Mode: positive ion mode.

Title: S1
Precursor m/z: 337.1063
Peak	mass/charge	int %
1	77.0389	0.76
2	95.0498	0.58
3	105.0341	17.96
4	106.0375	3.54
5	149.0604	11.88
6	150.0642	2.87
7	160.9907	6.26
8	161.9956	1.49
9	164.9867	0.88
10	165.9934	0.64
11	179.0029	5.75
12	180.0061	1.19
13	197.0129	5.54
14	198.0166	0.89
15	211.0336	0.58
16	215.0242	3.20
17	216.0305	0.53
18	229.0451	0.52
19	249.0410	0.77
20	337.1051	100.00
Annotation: [M+Na]+ of C18H18O5, probably Diethylene glycol dibenzoate, O=C(OCCOCCOC(=O)c1ccccc1)c1ccccc1. RT = 6.0 min.
Chance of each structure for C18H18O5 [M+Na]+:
Diethylene glycol dibenzoate, O=C(OCCOCCOC(=O)c1ccccc1)c1ccccc1: 87%
something else: 13%
Fragment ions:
77.0389: C6H5+ phenyl
105.0341: C7H5O+ benzoyl
149.0604: C9H9O2+ (*CCOC(=O)c1ccccc1)
337.1051: C18H18NaO5+ precursor

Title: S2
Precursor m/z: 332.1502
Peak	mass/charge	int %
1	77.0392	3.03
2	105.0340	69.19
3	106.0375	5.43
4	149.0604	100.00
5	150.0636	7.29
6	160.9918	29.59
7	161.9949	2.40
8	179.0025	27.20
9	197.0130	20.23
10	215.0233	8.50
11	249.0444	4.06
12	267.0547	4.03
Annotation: [M+NH4]+ of C18H18O5, probably Diethylene glycol dibenzoate, O=C(OCCOCCOC(=O)c1ccccc1)c1ccccc1. Class: Benzene and substituted derivatives. RT = 6.0 min.
Chance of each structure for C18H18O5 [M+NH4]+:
Diethylene glycol dibenzoate, O=C(OCCOCCOC(=O)c1ccccc1)c1ccccc1: 88%
something else: 12%
Fragment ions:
105.0340: C7H5O+ benzoyl
149.0604: C9H9O2+ (*CCOC(=O)c1ccccc1)

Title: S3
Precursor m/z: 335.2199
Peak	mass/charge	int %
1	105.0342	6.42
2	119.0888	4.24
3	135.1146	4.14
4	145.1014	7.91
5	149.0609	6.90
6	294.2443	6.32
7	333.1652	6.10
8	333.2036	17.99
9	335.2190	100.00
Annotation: Ion C18H32NaO4+, likely [M+Na]+ of C18H32O4; structure open. RT = 5.8 min

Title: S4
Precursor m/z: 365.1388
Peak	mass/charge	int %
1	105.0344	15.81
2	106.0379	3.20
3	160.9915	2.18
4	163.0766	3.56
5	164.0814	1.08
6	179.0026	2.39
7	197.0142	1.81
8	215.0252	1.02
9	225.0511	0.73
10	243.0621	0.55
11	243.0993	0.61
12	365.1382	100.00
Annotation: [M+Na]+ of C20H22O5; best candidate, uncertain: Di(propylene glycol) dibenzoate, CC(COCC(C)OC(=O)c1ccccc1)OC(=O)c1ccccc1. Class: Benzene and substituted derivatives. RT = 6.6 min.
Chance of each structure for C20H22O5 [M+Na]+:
Di(propylene glycol) dibenzoate, CC(COCC(C)OC(=O)c1ccccc1)OC(=O)c1ccccc1: 55%
2-(2-benzoyloxypropoxy)propyl benzoate, CC(COC(=O)c1ccccc1)OCC(C)OC(=O)c1ccccc1: 16%
2-(1-benzoyloxypropan-2-yloxy)propyl benzoate, CC(COC(=O)c1ccccc1)OC(C)COC(=O)c1ccccc1: 7%
something else: 22%
Fragment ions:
105.0344: C7H5O+
163.0766: C10H11O2+
225.0511: C12H10NaO3+ (C8H12O2 lost)
365.1382: C20H22NaO5+ precursor

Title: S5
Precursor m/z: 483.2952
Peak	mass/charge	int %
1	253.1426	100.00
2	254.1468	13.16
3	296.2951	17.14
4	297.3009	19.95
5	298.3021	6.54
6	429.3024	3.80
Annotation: Best ion formula, uncertain: C24H44NaO8+. A better scan would help confirm this. RT = 6.3 min

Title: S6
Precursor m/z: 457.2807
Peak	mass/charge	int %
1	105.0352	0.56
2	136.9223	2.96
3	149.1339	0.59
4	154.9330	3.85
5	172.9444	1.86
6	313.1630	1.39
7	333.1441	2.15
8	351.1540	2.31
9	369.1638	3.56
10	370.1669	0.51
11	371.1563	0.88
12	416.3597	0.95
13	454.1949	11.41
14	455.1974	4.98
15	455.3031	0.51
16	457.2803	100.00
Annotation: Best ion formula, uncertain: C22H42NaO8+. A better scan would help confirm this. RT = 6.6 min

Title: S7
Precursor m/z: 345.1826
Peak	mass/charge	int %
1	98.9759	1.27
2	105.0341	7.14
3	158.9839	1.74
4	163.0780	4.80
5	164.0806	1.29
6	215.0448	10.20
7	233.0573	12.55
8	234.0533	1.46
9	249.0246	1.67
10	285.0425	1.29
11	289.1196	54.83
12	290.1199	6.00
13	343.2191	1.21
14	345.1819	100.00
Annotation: Ion C15H31NaO5P+, likely [M+Na]+ of C15H31O5P; structure open. RT = 6.4 min.
Chance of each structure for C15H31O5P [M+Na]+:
butyl 3-dibutoxyphosphorylpropanoate, CCCCOC(=O)CCP(=O)(OCCCC)OCCCC: 46%
butyl 2-dibutoxyphosphorylpropanoate, CCCCOC(=O)C(C)P(=O)(OCCCC)OCCCC: 7%
something else: 47%
Fragment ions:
105.0341: C7H5O+
215.0448: C7H13NaO4P+ (C8H18O lost)
233.0573: C7H15NaO5P+ (C8H16 lost)
289.1196: C11H23NaO5P+ (C4H8 lost)
345.1819: C15H31NaO5P+ precursor

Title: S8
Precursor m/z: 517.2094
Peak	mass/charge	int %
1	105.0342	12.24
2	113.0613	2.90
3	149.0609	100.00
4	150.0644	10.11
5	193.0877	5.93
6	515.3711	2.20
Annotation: Best ion formula, uncertain: C27H33O10+. RT = 6.4 min.
Fragment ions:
105.0342: C7H5O+
149.0609: C9H9O2+
193.0877: C11H13O3+

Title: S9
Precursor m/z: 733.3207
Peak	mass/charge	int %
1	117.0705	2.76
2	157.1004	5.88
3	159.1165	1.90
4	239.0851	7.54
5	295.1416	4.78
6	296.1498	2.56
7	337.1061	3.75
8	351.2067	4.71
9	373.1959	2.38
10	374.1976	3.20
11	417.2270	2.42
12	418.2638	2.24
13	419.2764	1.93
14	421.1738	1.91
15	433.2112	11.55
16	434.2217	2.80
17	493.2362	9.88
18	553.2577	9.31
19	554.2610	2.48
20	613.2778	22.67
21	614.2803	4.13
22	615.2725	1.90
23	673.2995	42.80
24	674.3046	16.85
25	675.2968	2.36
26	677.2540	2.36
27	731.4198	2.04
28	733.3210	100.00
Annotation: Best ion formula, uncertain: C39H50NaO12+. RT = 6.2 min.
Fragment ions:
117.0705: C9H9+
295.1416: C12H23O8+
493.2362: C31H34NaO4+
553.2577: C33H38NaO6+ (C6H12O6 lost)
673.2995: C37H46NaO10+ (C2H4O2 lost)
677.2540: C35H42NaO12+ (C4H8 lost)
733.3210: C39H50NaO12+ precursor

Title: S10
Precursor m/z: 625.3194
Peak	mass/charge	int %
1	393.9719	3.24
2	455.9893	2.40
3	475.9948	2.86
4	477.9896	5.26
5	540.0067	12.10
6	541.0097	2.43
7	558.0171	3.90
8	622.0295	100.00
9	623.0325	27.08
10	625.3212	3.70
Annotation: Best ion formula, uncertain: C30H50NaO12+. Another ion of the same compound would help confirm this. Some main peaks are unassigned, so the spectrum may be mixed. RT = 5.8 min

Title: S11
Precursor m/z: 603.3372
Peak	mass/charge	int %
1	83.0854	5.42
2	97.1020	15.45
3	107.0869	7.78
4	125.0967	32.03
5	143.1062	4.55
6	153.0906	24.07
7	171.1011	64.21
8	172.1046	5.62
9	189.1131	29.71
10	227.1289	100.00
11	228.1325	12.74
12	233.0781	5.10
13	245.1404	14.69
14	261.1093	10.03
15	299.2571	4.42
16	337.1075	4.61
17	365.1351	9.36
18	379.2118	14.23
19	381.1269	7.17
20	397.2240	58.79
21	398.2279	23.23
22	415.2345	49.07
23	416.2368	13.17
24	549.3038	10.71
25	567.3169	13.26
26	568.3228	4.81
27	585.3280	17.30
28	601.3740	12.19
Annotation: Best ion formula, uncertain: C30H51O12+. RT = 5.8 min.
Fragment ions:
83.0854: C6H11+
97.1020: C7H13+
107.0869: C8H11+
125.0967: C8H13O+
143.1062: C8H15O2+
153.0906: C9H13O2+
171.1011: C9H15O3+
189.1131: C9H17O4+
227.1289: C12H19O4+
245.1404: C12H21O5+
299.2571: C18H35O3+
379.2118: C21H31O6+
397.2240: C21H33O7+
415.2345: C21H35O8+ (C9H16O4 lost)
549.3038: C30H45O9+ (3 H2O lost)
567.3169: C30H47O10+ (2 H2O lost)
585.3280: C30H49O11+ (H2O lost)

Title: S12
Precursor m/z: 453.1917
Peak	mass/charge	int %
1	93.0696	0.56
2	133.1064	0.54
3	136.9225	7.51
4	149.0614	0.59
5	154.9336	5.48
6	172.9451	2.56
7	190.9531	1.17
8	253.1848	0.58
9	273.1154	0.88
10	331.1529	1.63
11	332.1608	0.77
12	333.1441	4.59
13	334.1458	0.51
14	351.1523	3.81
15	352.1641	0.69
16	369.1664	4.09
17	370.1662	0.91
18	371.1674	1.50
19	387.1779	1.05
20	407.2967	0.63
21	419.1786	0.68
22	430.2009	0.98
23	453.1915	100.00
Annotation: Ion C24H30NaO7+, likely [M+Na]+ of C24H30O7; structure open. RT = 6.6 min

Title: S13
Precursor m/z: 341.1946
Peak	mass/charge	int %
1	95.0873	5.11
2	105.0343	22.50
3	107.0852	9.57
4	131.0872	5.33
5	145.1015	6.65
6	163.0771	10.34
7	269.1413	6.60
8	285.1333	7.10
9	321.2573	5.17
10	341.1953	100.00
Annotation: Precursor loses C4H8 to 285.1333. Low-mass fragments fit 95.0873 C7H11+. Ranked ion formulas (unconfirmed): C18H29O6+ (score 0.31, explains 91%). RT = 5.9 min

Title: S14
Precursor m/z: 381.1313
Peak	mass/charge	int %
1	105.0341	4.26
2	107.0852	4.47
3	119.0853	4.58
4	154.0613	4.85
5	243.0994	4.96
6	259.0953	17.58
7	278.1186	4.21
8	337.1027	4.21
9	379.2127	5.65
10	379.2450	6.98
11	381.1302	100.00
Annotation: Best ion formula, uncertain: C20H22NaO6+. RT = 5.8 min.
Fragment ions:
105.0341: C7H5O+
337.1027: C18H18NaO5+ (C2H4O lost)
381.1302: C20H22NaO6+ precursor

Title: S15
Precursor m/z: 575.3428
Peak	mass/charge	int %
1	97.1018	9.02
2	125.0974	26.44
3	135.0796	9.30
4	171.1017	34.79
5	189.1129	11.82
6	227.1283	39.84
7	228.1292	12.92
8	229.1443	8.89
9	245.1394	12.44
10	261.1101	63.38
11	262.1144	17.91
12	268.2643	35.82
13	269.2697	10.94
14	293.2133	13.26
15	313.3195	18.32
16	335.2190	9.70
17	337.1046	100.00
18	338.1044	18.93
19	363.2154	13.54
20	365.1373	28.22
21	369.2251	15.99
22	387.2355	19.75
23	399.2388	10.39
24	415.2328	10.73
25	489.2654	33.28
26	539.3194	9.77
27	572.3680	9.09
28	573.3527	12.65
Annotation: Best ion formula, uncertain: C29H51O11+. RT = 5.7 min.
Fragment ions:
97.1018: C7H13+
125.0974: C8H13O+
135.0796: C9H11O+
171.1017: C9H15O3+
189.1129: C9H17O4+
227.1283: C12H19O4+
229.1443: C12H21O4+
245.1394: C12H21O5+
261.1101: C15H17O4+
293.2133: C18H29O3+
335.2190: C20H31O4+
369.2251: C20H33O6+
387.2355: C20H35O7+ (C9H16O4 lost)
399.2388: C21H35O7+ (C8H16O4 lost)
415.2328: C21H35O8+ (C8H16O3 lost)
489.2654: C24H41O10+ (C5H10O lost)
539.3194: C29H47O9+ (2 H2O lost)

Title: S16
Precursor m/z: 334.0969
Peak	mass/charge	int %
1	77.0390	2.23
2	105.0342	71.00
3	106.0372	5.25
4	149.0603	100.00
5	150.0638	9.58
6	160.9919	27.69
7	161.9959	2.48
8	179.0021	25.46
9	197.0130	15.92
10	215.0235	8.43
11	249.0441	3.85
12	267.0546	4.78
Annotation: Unassigned. RT = 6.0 min

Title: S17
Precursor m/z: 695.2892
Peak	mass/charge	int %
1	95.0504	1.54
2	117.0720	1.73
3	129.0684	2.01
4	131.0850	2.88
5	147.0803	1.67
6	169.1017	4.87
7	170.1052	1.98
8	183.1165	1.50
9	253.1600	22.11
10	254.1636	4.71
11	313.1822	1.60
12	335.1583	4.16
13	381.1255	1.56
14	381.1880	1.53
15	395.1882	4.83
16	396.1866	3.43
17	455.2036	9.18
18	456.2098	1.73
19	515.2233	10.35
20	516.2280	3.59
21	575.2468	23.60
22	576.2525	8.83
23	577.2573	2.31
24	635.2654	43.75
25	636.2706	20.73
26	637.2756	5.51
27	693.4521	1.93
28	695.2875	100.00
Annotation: Best ion formula, uncertain: C32H48NaO15+. RT = 5.4 min.
Fragment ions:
169.1017: C13H13+
455.2036: C24H32NaO7+
515.2233: C26H36NaO9+ (C6H12O6 lost)
635.2654: C30H44NaO13+ (C2H4O2 lost)
695.2875: C32H48NaO15+ precursor

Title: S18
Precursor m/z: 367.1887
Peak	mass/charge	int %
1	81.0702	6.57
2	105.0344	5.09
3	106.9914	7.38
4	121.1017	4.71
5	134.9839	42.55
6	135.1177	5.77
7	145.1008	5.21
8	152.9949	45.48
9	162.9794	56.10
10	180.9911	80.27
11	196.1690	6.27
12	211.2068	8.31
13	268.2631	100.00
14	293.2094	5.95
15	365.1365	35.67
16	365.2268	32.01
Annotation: Ion C16H32O7P+, likely [M+H]+ of C16H31O7P; structure open. A better scan would help confirm this. RT = 5.7 min.
Fragment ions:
81.0702: C6H9+
105.0344: C7H5O+
106.9914: C2H4O3P+
121.1017: C9H13+
134.9839: C3H4O4P+
135.1177: C10H15+
145.1008: C11H13+
152.9949: C3H6O5P+
162.9794: C4H4O5P+
180.9911: C4H6O6P+ (C12H26O lost)
211.2068: C14H27O+ (C2H5O6P lost)

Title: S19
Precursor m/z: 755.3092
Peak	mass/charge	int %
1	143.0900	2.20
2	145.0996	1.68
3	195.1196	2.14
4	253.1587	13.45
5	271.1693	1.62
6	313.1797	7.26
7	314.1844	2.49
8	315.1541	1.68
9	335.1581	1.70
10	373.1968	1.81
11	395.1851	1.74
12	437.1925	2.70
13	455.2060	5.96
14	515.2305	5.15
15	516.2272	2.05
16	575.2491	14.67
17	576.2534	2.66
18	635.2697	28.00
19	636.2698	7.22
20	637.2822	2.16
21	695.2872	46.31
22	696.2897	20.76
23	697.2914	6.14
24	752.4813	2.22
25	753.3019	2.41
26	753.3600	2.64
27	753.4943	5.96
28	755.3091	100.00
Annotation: Precursor loses C2H4O2 to 695.2872, C6H12O6 to 575.2491. Ranked ion formulas (unconfirmed): C31H51N2O19+ (score 0.08, explains 87%). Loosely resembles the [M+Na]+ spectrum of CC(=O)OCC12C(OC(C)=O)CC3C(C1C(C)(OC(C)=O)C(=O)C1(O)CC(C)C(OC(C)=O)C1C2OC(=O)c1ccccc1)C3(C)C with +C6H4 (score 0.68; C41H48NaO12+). RT = 5.5 min

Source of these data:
Source: Homo sapiens
MS platform: maXis
Clinical group: pregnant
Material: rectal swab
Treatment: after probiotic supplement
Method: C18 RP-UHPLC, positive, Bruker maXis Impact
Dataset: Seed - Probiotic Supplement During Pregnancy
Keywords: vaginal swabs, rectal swabs, urine, probiotic, pregnant
Repository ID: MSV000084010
